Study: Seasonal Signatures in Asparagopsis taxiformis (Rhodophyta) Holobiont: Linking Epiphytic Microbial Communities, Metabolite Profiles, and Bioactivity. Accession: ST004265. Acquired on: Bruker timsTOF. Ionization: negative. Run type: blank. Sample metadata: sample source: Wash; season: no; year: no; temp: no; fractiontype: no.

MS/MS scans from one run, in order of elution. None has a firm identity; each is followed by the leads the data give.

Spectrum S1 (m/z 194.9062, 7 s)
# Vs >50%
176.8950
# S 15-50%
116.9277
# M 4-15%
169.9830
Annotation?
Likely inorganic or metal-containing ion. Estimated probability 0.80.

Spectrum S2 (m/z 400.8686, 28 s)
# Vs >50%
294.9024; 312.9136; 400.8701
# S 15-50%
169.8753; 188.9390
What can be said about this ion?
Likely inorganic or metal-containing ion. Estimated probability 0.80.

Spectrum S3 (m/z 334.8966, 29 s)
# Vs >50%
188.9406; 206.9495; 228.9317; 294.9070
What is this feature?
Likely inorganic or metal-containing ion. Estimated probability 0.80.

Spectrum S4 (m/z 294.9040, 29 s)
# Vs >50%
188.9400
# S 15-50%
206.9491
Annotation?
Likely inorganic or metal-containing ion. Estimated probability 0.80.

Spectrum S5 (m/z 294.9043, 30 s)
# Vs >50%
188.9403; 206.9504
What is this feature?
Likely inorganic or metal-containing ion. A better scan would help confirm this. Estimated probability 0.78.

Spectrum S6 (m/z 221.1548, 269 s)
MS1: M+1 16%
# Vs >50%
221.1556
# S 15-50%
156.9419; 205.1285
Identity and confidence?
Ion formula C14H21O2-; adduct and structure open. May be an in-source fragment.

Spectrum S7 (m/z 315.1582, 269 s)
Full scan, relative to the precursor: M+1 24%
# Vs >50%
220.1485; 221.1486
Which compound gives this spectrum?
Ion formula C17H24NaO4-; adduct and structure open. Another ion of the same compound would help confirm this.

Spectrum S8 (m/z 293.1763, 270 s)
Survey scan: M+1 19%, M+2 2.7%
# Vs >50%
221.1544 [C14H21O2-]
# S 15-50%
220.1469 [C14H20O2-•]; 236.1060 [C13H16O4-•]
# M 4-15%
192.1153; 222.1584; 237.1102
Identity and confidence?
Tentatively CC(C)(C)C1=CC(O)(CCC(=O)O)C=C(C(C)(C)C)C1=O or a related isomer (C17H26O4, [M-H]-). Likely class: Prenol lipids. Estimated probability 0.51.
Candidates for C17H26O4 [M-H]-, with the chance of each: 0.34 CC(C)(C)C1=CC(O)(CCC(=O)O)C=C(C(C)(C)C)C1=O | 0.10 2-(3,5-ditert-butyl-4-hydroxyphenoxy)propanoic acid, CC(Oc1cc(C(C)(C)C)c(O)c(C(C)(C)C)c1)C(=O)O | 0.56 something else

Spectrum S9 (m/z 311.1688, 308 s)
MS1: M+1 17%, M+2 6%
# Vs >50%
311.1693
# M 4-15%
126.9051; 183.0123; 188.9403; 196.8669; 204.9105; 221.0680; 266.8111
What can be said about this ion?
Tentative composition C17H27O3S-. A better scan would help confirm this.

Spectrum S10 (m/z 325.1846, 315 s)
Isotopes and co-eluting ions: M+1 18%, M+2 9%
# Vs >50%
325.1838 [precursor]
# M 4-15%
183.0120 [C8H7O3S-]; 188.9397
What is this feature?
Tentative composition C18H29O3S-. Likely class: Benzene and substituted derivatives. Estimated probability 0.67.
Candidates for C18H30O3S [M-H]-, with the chance of each: 0.15 4-dodecan-3-ylbenzenesulfonic acid, CCCCCCCCCC(CC)c1ccc(S(=O)(=O)O)cc1 | 0.05 Dodecylbenzenesulfonic acid, CCCCCCCCCCCCc1ccc(S(=O)(=O)O)cc1 | 0.05 4-dodecan-2-ylbenzenesulfonic acid, CCCCCCCCCCC(C)c1ccc(S(=O)(=O)O)cc1 | 0.04 2-dodecylbenzenesulfonic acid, CCCCCCCCCCCCc1ccccc1S(=O)(=O)O | 0.04 4-dodecan-5-ylbenzenesulfonic acid, CCCCCCCC(CCCC)c1ccc(S(=O)(=O)O)cc1 | 0.67 something else

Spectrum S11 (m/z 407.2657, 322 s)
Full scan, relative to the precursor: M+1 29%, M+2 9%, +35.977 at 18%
# Vs >50%
389.2551 [C20H37O7-]
# S 15-50%
390.2539; 407.2655 [precursor]
Best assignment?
Tentative composition C20H39O8-. A better scan would help confirm this. Estimated probability 0.80.

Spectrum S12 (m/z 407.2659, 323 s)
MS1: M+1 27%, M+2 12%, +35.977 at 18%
# Vs >50%
389.2548 [C20H37O7-]
# S 15-50%
390.2546; 407.2651 [precursor]
Annotation?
Tentative composition C20H39O8-. A better scan would help confirm this. Estimated probability 0.80.

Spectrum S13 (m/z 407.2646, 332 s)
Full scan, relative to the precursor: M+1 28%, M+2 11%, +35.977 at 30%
# Vs >50%
389.2549 [C20H37O7-]
# S 15-50%
390.2587; 407.2647 [precursor]
What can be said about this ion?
Tentative composition C20H39O8-. A better scan would help confirm this. Estimated probability 0.80.

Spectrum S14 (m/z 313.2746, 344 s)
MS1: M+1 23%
# Vs >50%
255.2330 [C16H31O2-]
# S 15-50%
255.2241; 256.2383
What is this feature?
Ion C19H37O3-, likely [M-H]- of C19H38O3; structure open. Likely class: Fatty Acyls. A better scan would help confirm this. Estimated probability 0.91.

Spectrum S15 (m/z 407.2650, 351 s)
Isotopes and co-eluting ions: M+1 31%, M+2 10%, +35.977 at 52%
# Vs >50%
389.2547 [C20H37O7-]
# S 15-50%
390.2575; 407.2666 [precursor]
Best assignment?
Tentative composition C20H39O8-. A better scan would help confirm this. Estimated probability 0.79.
